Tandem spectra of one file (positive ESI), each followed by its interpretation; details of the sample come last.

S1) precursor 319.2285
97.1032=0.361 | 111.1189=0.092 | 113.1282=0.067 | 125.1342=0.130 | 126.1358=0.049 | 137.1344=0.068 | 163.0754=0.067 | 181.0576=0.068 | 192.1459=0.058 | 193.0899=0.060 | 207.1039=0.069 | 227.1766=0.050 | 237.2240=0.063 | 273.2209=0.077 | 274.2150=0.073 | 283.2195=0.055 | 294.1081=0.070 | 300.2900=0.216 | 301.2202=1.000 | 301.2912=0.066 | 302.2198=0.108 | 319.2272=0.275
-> Ion formula probably C20H31O3+. This scan alone may not settle the call. Retention 323 s.

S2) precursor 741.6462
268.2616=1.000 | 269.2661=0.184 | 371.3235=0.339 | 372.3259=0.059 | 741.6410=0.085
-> Ion formula probably C42H85N4O6+. Retention 315 s.
Ranked candidates for C21H42N2O3 [2M+H]+: Myristamidopropyl betaine, CCCCCCCCCCCCCC(=O)NCCC[N+](C)(C)CC(=O)[O-] 30%; none of these 70%
Assigned peaks: 741.6410 C42H85N4O6+ precursor; 371.3235 C21H43N2O3+

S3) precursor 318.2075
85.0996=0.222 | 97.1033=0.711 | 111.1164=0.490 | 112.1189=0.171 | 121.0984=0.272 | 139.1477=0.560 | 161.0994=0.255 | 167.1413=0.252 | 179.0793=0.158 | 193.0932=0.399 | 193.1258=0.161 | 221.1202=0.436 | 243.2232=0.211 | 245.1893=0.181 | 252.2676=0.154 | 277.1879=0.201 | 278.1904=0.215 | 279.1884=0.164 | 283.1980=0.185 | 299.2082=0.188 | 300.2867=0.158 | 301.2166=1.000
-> Ion formula probably C16H32NO3S+. This scan alone may not settle the call. Much of the strong signal is not assigned to this ion. Retention 322 s.

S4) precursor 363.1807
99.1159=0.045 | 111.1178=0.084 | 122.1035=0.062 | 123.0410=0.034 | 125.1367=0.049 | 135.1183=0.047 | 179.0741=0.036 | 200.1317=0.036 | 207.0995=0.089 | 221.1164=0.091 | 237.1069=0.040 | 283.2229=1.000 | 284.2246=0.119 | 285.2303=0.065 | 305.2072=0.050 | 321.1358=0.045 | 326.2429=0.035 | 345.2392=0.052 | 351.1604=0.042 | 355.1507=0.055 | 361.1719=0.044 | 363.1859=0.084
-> C15H32NaO6S+; most likely C15H32O6S as [M+Na]+. No structure assigned. This scan alone may not settle the call. Retention 326 s.
Ranked candidates for C15H32O6S [M+Na]+: 2-(2-undecoxyethoxy)ethyl hydrogen sulfate, CCCCCCCCCCCOCCOCCOS(=O)(=O)O 18%; (3-dodecoxy-2-hydroxypropyl) hydrogen sulfate, CCCCCCCCCCCCOCC(O)COS(=O)(=O)O 9%; (2-dodecoxy-3-hydroxypropyl) hydrogen sulfate, CCCCCCCCCCCCOC(CO)COS(=O)(=O)O 3%; none of these 70%
Assigned peaks: 321.1358 C12H26NaO6S+ loss of C3H6; 283.2229 C15H32NaO3+ loss of SO3; 111.1178 C8H15+; 99.1159 C7H15+

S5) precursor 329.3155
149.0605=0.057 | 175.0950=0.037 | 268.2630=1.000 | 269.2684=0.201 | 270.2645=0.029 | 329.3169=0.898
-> [M+H]+ of C19H40N2O2; probably N,N-dimethyl-3-(tetradecanoylamino)propan-1-amine oxide, CCCCCCCCCCCCCC(=O)NCCC[N+](C)(C)[O-] or a near isomer. Retention 326 s.
Ranked candidates for C19H40N2O2 [M+H]+: N,N-dimethyl-3-(tetradecanoylamino)propan-1-amine oxide, CCCCCCCCCCCCCC(=O)NCCC[N+](C)(C)[O-] 73%; none of these 27%
Assigned peaks: 329.3169 C19H41N2O2+ precursor; 268.2630 C17H34NO+ loss of C2H7NO

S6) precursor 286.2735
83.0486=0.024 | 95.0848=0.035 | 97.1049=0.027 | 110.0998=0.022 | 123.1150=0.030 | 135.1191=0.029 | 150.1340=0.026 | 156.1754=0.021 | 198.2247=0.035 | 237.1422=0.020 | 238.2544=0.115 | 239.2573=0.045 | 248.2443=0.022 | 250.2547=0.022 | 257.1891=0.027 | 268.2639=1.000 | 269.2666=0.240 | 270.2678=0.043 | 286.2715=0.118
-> C17H36NO2+; most likely C17H35NO2 as [M+H]+. No structure assigned. This scan alone may not settle the call. Retention 320 s.
Assigned peaks: 286.2715 C17H36NO2+ precursor; 268.2639 C17H34NO+ loss of H2O; 238.2544 C16H32N+ loss of CH4O2

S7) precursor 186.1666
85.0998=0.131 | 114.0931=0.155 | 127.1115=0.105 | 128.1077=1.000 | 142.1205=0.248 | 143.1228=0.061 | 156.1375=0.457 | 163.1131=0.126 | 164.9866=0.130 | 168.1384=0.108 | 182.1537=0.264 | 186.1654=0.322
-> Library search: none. Formula: undetermined. Retention 315 s.

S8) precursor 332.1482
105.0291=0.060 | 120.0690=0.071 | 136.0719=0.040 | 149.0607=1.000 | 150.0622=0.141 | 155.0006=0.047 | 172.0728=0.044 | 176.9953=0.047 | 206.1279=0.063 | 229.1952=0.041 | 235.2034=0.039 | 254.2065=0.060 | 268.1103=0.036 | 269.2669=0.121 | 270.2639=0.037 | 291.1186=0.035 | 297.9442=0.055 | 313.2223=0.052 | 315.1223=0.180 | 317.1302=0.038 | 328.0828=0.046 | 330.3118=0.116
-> Ion formula probably C18H22NO5+. Retention 328 s.
Assigned peaks: 315.1223 C18H19O5+ loss of NH3; 149.0607 C9H9O2+ loss of C9H13NO3

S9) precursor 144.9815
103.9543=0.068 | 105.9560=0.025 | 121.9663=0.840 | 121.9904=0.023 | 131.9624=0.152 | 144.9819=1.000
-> Likely inorganic or metal-containing ion. Retention 326 s.

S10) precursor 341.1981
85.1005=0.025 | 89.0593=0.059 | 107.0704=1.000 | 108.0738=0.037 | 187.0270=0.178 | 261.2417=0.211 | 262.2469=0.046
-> Tentatively 2-(2-undecoxyethoxy)ethyl hydrogen sulfate, CCCCCCCCCCCOCCOCCOS(=O)(=O)O or a related isomer (C15H32O6S, [M+H]+). Class: Organic sulfuric acids and derivatives. Retention 326 s.
Ranked candidates for C15H32O6S [M+H]+: 2-(2-undecoxyethoxy)ethyl hydrogen sulfate, CCCCCCCCCCCOCCOCCOS(=O)(=O)O 59%; none of these 41%
Assigned peaks: 261.2417 C15H33O3+ loss of SO3; 187.0270 C4H11O6S+ loss of C11H22; 107.0704 C4H11O3+; 89.0593 C4H9O2+

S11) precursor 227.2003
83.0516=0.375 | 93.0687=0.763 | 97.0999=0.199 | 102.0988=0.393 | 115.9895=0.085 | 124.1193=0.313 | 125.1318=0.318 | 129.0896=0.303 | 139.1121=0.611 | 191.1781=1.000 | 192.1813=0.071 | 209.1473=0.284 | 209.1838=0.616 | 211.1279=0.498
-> C14H27O2+; most likely C14H26O2 as [M+H]+. No structure assigned. Class: Lactones. Retention 329 s.
Ranked candidates for C14H26O2 [M+H]+: delta-Tetradecalactone, CCCCCCCCCC1CCCC(=O)O1 32%; gamma-Tetradecalactone, CCCCCCCCCCC1CCC(=O)O1 8%; 5-(5-methylnonyl)oxolan-2-one, CCCCC(C)CCCCC1CCC(=O)O1 4%; none of these 56%
Assigned peaks: 191.1781 C14H23+ loss of 2 H2O; 139.1121 C9H15O+ loss of C5H12O; 129.0896 C7H13O2+ loss of C7H14; 125.1318 C9H17+ loss of C5H10O2; 97.0999 C7H13+ loss of C7H14O2; 93.0687 C7H9+ loss of C7H18O2

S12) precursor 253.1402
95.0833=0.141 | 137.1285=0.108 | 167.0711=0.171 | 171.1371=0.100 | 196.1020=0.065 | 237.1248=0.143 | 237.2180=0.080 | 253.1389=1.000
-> C12H22NaO4+; most likely C12H22O4 as [M+Na]+. No structure assigned. Retention 317 s.

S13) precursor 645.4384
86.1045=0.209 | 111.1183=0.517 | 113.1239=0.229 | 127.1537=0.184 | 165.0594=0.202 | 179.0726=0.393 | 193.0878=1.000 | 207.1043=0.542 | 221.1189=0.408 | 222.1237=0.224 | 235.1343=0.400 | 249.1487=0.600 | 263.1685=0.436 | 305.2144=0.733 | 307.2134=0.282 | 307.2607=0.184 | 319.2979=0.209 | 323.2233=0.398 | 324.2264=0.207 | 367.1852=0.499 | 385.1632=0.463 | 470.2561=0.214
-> Ion formula probably C32H69O8S2+. This scan alone may not settle the call. Retention 325 s.
Assigned peaks: 319.2979 C22H39O+; 307.2607 C20H35O2+; 305.2144 C16H33O3S+; 263.1685 C13H27O3S+; 249.1487 C15H21O3+; 221.1189 C10H21O3S+; 207.1043 C9H19O3S+; 193.0878 C8H17O3S+; 179.0726 C7H15O3S+

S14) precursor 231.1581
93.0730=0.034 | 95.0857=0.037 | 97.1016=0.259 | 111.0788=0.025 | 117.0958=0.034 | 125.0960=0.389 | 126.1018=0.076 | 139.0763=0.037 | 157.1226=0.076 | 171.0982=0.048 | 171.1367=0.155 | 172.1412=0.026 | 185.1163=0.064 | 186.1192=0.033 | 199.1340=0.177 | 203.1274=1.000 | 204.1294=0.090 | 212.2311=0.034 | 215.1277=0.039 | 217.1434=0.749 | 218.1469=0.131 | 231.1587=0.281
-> [M+H]+ of C12H22O4; best candidate, uncertain: 9-O-ethyl 1-O-methyl nonanedioate, CCOC(=O)CCCCCCCC(=O)OC. Class: Fatty Acyls. Retention 317 s.
Ranked candidates for C12H22O4 [M+H]+: 9-O-ethyl 1-O-methyl nonanedioate, CCOC(=O)CCCCCCCC(=O)OC 63%; none of these 37%
Assigned peaks: 231.1587 C12H23O4+ precursor; 217.1434 C11H21O4+ loss of CH2; 203.1274 C10H19O4+ loss of C2H4; 199.1340 C11H19O3+ loss of CH4O; 185.1163 C10H17O3+ loss of C2H6O; 171.1367 C10H19O2+ loss of C2H4O2; 157.1226 C9H17O2+ loss of C3H6O2; 125.0960 C8H13O+ loss of C4H10O3; 97.1016 C7H13+ loss of C5H10O4

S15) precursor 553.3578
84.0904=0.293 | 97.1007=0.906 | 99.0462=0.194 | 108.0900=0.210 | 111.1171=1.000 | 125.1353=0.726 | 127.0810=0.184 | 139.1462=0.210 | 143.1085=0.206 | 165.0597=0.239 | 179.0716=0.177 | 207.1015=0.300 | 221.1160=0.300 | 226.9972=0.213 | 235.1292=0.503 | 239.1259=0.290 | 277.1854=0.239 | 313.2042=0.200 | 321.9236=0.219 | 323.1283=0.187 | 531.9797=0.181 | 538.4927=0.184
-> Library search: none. Formula: undetermined. Low-mass fragments fit 111.1171 C8H15+, 97.1007 C7H13+. Retention 322 s.

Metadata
Organism: Homo sapiens
Acquired on: maXis
Preparation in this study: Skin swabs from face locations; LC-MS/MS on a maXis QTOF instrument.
Treatment: Colgate facial cleanser
Material: facial skin swab
Time: day 14, 88 hours after use
Title: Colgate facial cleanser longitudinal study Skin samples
Keywords: Facial cleanser, skin, temporal
Repository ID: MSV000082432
